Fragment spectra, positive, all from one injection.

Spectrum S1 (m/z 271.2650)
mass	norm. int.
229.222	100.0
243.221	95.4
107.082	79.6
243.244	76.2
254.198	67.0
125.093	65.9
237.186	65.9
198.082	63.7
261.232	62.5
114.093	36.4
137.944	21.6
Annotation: Ion formula probably C17H35O2+. This scan alone may not settle the call. RT 8.6 min.

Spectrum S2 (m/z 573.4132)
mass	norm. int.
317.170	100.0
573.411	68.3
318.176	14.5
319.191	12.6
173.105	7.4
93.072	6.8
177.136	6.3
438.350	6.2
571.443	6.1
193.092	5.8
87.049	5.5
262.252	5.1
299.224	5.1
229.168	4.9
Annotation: Ion formula probably C33H58NaO6+. This scan alone may not settle the call. RT 8.8 min.
Peaks:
  317.170 C17H26NaO4+
  319.191 C19H27O4+
  573.411 C33H58NaO6+ (precursor)

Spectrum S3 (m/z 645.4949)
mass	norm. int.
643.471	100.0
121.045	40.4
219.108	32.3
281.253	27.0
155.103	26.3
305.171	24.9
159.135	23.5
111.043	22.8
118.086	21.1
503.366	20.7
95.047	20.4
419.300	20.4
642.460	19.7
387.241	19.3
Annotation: Ion formula probably C34H70NaO9+. Another ion of the same compound would help confirm this. RT 8.6 min.

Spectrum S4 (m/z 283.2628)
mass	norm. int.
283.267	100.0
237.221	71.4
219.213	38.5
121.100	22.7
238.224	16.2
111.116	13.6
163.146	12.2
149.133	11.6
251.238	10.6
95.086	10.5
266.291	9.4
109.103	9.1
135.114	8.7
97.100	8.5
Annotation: Mass differences fit CH4O to 251.238, C2H6O to 237.221. By mass alone: 111.116 C8H15+, 97.100 C7H13+, 95.086 C7H11+. No formula scored well. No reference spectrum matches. RT 8.4 min.

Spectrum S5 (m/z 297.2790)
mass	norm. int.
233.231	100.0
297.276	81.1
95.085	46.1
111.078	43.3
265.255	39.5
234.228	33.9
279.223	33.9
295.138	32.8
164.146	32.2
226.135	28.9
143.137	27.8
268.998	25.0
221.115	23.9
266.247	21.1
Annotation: Composition C19H37O2+; not identified further. This scan alone may not settle the call. Some main peaks are unassigned, so the spectrum may be mixed. RT 8.7 min.

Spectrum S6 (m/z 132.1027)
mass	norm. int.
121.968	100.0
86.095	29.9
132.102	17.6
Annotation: Ion formula probably C6H14NO2+. This scan alone may not settle the call. Some main peaks are unassigned, so the spectrum may be mixed. RT 8.8 min.

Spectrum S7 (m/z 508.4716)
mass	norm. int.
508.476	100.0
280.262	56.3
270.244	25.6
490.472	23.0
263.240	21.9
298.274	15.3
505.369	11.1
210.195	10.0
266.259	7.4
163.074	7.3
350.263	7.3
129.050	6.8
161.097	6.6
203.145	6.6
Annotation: Ion formula probably C32H62NO3+. RT 8.5 min.

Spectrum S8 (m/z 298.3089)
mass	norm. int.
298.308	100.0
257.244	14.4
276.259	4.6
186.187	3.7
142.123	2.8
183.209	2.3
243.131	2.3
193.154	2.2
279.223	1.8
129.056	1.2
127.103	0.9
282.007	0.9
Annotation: Composition C19H40NO+; not identified further. This scan alone may not settle the call. RT 8.3 min.

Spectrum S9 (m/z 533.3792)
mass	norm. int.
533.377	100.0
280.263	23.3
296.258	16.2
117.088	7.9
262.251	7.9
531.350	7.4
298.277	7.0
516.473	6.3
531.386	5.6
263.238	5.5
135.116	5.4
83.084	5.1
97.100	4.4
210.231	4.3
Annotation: By mass alone: 97.100 C7H13+, 83.084 C6H11+. No formula scored well. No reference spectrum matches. RT 8.6 min.

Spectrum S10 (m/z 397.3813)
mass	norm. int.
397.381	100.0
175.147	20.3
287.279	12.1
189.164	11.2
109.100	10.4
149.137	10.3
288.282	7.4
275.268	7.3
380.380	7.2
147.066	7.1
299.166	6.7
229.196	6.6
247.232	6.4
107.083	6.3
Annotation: Ion formula probably C29H49+. This scan alone may not settle the call. RT 8.4 min.

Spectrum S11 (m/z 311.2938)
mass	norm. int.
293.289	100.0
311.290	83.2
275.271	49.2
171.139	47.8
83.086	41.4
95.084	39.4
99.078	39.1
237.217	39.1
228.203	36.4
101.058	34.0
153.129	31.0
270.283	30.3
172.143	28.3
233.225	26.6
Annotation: By mass alone: 171.139 C10H19O2+, 83.086 C6H11+. No formula scored well. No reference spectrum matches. RT 8.3 min.

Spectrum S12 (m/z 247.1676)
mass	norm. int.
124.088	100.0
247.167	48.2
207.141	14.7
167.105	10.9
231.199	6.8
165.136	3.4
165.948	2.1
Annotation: Ion formula probably C12H19N6+. This scan alone may not settle the call. RT 8.5 min.

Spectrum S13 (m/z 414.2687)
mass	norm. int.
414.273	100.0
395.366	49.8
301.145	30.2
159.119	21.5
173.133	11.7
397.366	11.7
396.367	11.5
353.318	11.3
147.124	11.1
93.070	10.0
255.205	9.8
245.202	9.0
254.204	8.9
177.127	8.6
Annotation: By mass alone: 173.133 C13H17+, 147.124 C5H15N4O+, 93.070 C7H9+. No formula scored well. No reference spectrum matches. RT 8.5 min.

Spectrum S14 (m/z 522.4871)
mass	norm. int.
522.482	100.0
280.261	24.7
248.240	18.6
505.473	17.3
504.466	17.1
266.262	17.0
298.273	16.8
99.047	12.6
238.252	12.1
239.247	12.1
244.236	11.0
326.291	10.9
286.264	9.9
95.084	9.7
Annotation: No formula scored well. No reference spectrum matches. RT 8.8 min.

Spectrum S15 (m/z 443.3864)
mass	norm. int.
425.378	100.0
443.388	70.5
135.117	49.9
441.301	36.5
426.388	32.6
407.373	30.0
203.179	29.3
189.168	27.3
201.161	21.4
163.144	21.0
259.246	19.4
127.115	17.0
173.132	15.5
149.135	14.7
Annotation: Composition C30H51O2+; not identified further. RT 8.8 min.

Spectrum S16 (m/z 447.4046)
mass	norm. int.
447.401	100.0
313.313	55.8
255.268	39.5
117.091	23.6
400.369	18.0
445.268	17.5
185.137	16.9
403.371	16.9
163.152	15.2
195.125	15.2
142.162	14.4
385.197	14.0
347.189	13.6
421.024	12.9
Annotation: Ion formula probably C26H55O5+. This scan alone may not settle the call. RT 8.6 min.

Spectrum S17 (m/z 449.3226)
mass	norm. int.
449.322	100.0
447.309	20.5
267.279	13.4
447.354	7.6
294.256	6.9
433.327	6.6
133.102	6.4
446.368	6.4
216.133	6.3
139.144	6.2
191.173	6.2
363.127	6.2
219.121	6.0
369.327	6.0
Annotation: Ion formula probably C25H46NaO5+. Another ion of the same compound would help confirm this. RT 8.3 min.

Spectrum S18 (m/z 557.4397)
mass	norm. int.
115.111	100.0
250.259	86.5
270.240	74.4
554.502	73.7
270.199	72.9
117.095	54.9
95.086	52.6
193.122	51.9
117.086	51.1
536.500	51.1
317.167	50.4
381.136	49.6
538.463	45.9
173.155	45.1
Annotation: Ion formula probably C30H62NaO7+. Another ion of the same compound would help confirm this. Some main peaks are unassigned, so the spectrum may be mixed. RT 8.6 min.

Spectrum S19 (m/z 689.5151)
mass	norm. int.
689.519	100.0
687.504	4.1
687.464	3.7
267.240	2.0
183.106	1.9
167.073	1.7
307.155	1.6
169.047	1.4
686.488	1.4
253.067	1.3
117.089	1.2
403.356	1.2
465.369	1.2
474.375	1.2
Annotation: Ion formula probably C36H74NaO10+. Another ion of the same compound would help confirm this. RT 8.5 min.

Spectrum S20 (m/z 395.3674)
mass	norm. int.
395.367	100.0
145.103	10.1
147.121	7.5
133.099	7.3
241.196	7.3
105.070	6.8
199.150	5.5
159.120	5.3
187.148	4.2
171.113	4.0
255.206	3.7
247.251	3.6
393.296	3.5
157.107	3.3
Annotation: Ion formula probably C29H47+. RT 8.5 min.

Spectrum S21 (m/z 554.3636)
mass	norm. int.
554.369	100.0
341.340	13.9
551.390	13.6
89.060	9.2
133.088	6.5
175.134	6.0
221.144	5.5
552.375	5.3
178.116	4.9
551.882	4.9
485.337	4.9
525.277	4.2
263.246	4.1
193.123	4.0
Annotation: Ion formula probably C30H52NO8+. This spectrum alone may not be enough to confirm it. RT 8.3 min.

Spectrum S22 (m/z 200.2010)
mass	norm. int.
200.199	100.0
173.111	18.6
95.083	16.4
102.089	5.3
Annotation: Ion formula probably C12H26NO+. RT 8.5 min.

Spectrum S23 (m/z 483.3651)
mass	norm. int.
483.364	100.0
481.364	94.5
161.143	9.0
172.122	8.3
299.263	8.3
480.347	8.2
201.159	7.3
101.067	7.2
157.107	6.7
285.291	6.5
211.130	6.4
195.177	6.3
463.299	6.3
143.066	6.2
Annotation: Ion formula probably C28H51O6+. This scan alone may not settle the call. RT 8.3 min.

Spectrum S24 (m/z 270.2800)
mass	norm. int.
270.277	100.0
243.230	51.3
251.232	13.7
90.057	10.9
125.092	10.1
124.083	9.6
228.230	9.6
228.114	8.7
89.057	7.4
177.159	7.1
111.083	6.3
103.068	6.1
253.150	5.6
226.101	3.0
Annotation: Ion formula probably C17H36NO+. This scan alone may not settle the call. RT 8.5 min.

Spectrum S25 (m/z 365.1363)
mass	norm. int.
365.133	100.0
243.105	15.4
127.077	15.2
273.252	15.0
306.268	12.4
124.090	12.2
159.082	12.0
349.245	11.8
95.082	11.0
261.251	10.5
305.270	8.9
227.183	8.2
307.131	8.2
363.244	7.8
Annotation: Ion formula probably C20H22NaO5+. This scan alone may not settle the call. RT 8.3 min.

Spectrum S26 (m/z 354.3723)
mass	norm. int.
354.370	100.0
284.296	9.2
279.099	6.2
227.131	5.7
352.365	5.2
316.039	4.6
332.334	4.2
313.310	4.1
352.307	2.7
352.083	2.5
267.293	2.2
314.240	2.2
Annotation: Ion formula probably C23H48NO+. RT 8.7 min.

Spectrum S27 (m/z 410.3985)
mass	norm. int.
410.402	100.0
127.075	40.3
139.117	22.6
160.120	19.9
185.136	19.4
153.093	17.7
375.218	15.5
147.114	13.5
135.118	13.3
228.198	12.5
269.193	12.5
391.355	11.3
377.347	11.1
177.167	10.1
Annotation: Ion formula probably C26H52NO2+. RT 8.7 min.

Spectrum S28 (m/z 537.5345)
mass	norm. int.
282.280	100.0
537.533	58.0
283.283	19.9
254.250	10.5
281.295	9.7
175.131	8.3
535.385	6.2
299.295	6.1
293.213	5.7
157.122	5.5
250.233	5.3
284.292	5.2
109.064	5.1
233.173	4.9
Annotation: Ion formula probably C34H69N2O2+. RT 8.3 min.
Peaks:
  109.064 C7H9O+
  157.122 C9H17O2+
  254.250 C16H32NO+
  281.295 C18H37N2+
  282.280 C18H36NO+
  299.295 C19H39O2+
  537.533 C34H69N2O2+ (precursor)
Candidates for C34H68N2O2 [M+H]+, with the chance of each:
  N-[2-(hexadecanoylamino)ethyl]hexadecanamide, CCCCCCCCCCCCCCCC(=O)NCCNC(=O)CCCCCCCCCCCCCCC: 37%
  2-hexyl-N-[2-(2-hexyldecanoylamino)ethyl]decanamide, CCCCCCCCC(CCCCCC)C(=O)NCCNC(=O)C(CCCCCC)CCCCCCCC: 8%
  2-[2-(hexadecanoylamino)ethyl]hexadecanamide, CCCCCCCCCCCCCCCC(=O)NCCC(CCCCCCCCCCCCCC)C(N)=O: 4%
  other: 51%

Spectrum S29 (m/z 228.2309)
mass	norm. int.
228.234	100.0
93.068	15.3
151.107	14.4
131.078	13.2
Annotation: Ion formula probably C14H30NO+. RT 8.7 min.

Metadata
Species: Homo sapiens
Instrument: maXis
Study design: Skin swabs from the faces of 6 volunteers were profiled by MS/MS before and during daily use of a facial cleanser. Samples came from several face locations at a washout baseline and at several times after first use and after 2 weeks of use. The design tests how the cleanser changes the skin chemistry over time.
Preparation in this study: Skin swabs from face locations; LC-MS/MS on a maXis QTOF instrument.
Treatment: Colgate facial cleanser
Time: day 14, 24 hours after use
Material: facial skin swab
Project: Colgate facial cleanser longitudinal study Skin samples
